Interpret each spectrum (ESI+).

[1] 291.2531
57.071(43) <C4H9+> / 69.071(5) <C5H9+> / 71.086(37) <C5H11+> / 81.070(11) <C6H9+> / 83.086(10) <C6H11+> / 85.102(33) <C6H13+> / 89.060(100) / 93.071(8) <C7H9+> / 95.086(7) <C7H11+> / 105.071(6) <C8H9+> / 107.086(6) <C8H11+> / 119.086(11) <C9H11+> / 121.102(6) <C9H13+> / 123.117(9) <C9H15+> / 133.086(10) / 133.101(6) <C10H13+> / 135.117(7) <C10H15+> / 147.116(6) / 149.024(6) / 151.097(13) <C6H15O4+> / 157.102(6) / 161.133(5) / 171.117(7) / 185.132(10) / 203.143(14) / 231.174(5) / 235.169(16) / 259.205(21)
Annotation: Tentatively 2-[2-(2-decoxyethoxy)ethoxy]ethanol, CCCCCCCCCCOCCOCCOCCO or a related isomer (C16H34O4, [M+H]+). (p = 0.50). Eluted at 596 s.
Chance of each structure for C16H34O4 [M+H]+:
2-[2-(2-decoxyethoxy)ethoxy]ethanol, CCCCCCCCCCOCCOCCOCCO 41%
2-[2-[2-(8-methylnonoxy)ethoxy]ethoxy]ethanol, CC(C)CCCCCCCOCCOCCOCCO 3%
none of these 56%

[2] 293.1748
57.071(25) <C4H9+> / 69.070(2) / 71.086(32) <C5H11+> / 81.070(3) / 85.065(7) <C5H9O+> / 85.101(2) / 95.086(3) / 121.102(2) / 125.060(3) / 135.080(3) / 149.023(100) <C8H5O3+> / 149.097(2) / 163.075(4) <C10H11O2+> / 177.092(5) <C11H13O2+> / 219.138(65) <C14H19O2+ (C3H6O2 lost)> / 233.155(2)
Annotation: Ion C17H25O4+, likely [M+H]+ of C17H24O4; structure open. (p = 0.85). Eluted at 596 s.

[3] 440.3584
57.071(18) <C4H9+> / 67.969(7) / 71.086(9) <C5H11+> / 74.097(100) / 79.021(6) / 89.060(13) <C4H9O2+> / 206.937(5) / 251.002(6) / 268.112(6) / 399.077(9) / 416.725(6)
Annotation: The ion is C22H50NO7+. This scan alone may not settle the call. (p = 0.97). Eluted at 597 s.

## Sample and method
Mass spectrometer: Q Exactive HF
Method: LC-MS/MS positive mode, Q Exactive HF
Run type: blank
Data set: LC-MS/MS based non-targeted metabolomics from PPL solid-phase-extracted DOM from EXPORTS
